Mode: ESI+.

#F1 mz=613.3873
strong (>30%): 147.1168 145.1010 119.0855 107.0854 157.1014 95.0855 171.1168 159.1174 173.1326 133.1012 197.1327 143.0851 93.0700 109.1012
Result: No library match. Formula candidates: C40H53O5+ (score 0.65, explains 100%). Top candidate: [M+H]+ of C40H52O5. If C40H53O5+: fragments: 197.1327 C15H17+, 173.1326 C13H17+, 171.1168 C13H15+, 159.1174 C12H15+, 157.1014 C12H13+, 147.1168 C11H15+, 145.1010 C11H13+, 143.0851 C11H11+, 133.1012 C10H13+, 119.0855 C9H11+, 109.1012 C8H13+, 107.0854 C8H11+, 95.0855 C7H11+, 93.0700 C7H9+. RT 342 s.

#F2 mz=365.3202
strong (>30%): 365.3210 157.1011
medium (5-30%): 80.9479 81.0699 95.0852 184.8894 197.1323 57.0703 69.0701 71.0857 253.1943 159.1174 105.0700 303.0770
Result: Best ion formula, uncertain: C27H41+. This ion alone may not settle the call. RT 355 s.
Assigned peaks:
m/z 57.0703 C4H9+
m/z 69.0701 C5H9+
m/z 71.0857 C5H11+
m/z 81.0699 C6H9+
m/z 95.0852 C7H11+
m/z 105.0700 C8H9+
m/z 157.1011 C12H13+
m/z 159.1174 C12H15+
m/z 197.1323 C15H17+
m/z 253.1943 C19H25+
m/z 365.3210 C27H41+ precursor

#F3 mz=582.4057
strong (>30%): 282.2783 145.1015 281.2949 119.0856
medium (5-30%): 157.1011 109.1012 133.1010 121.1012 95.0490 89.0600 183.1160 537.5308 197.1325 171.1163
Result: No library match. Formula: undetermined. Small ions: 171.1163 C13H15+, 157.1011 C12H13+, 145.1015 C11H13+, 133.1010 C10H13+, 121.1012 C9H13+, 119.0856 C9H11+, 109.1012 C8H13+, 89.0600 C4H9O2+. RT 358 s.

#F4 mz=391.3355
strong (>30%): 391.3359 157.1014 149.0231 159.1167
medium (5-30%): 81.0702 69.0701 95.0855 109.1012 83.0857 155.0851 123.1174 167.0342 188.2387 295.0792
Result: Best ion formula, uncertain: C27H44Na+. This ion alone may not settle the call. RT 405 s.
Assigned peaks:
m/z 69.0701 C5H9+
m/z 81.0702 C6H9+
m/z 83.0857 C6H11+
m/z 95.0855 C7H11+
m/z 109.1012 C8H13+
m/z 123.1174 C9H15+
m/z 157.1014 C12H13+
m/z 159.1167 C12H15+
m/z 391.3359 C27H44Na+ precursor

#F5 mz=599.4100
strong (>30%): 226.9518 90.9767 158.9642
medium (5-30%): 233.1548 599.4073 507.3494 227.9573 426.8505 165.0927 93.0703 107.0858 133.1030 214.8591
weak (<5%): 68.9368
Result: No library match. Formula: undetermined. Small ions: 107.0858 C8H11+, 93.0703 C7H9+. RT 449 s.

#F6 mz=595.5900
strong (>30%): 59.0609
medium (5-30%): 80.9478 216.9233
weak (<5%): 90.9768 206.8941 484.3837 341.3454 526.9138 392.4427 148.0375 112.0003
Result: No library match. Formula candidates: C41H75N2+ (score 0.11, explains 31%). Small ions: 59.0609 C2H7N2+. RT 490 s.

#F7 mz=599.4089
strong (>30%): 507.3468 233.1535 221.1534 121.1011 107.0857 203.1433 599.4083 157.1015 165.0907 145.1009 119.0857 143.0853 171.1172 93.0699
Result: Best ion formula, uncertain: C40H55O4+. RT 493 s.
Assigned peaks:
m/z 93.0699 C7H9+
m/z 107.0857 C8H11+
m/z 119.0857 C9H11+
m/z 121.1011 C9H13+
m/z 143.0853 C11H11+
m/z 145.1009 C11H13+
m/z 157.1015 C12H13+
m/z 165.0907 C10H13O2+
m/z 171.1172 C13H15+
m/z 203.1433 C14H19O+
m/z 221.1534 C14H21O2+
m/z 233.1535 C15H21O2+
m/z 507.3468 C33H47O4+ loss of C7H8
m/z 599.4083 C40H55O4+ precursor

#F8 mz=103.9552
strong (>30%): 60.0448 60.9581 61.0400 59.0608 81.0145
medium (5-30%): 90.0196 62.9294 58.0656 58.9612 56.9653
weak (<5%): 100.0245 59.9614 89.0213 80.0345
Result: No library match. Formula: undetermined. RT 494 s.

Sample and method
Source given for the study: environmental samples
MS platform: Q Exactive
Preparation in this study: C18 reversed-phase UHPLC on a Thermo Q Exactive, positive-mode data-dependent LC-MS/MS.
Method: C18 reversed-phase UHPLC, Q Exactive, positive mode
Study: EMP 500 Metabolomics
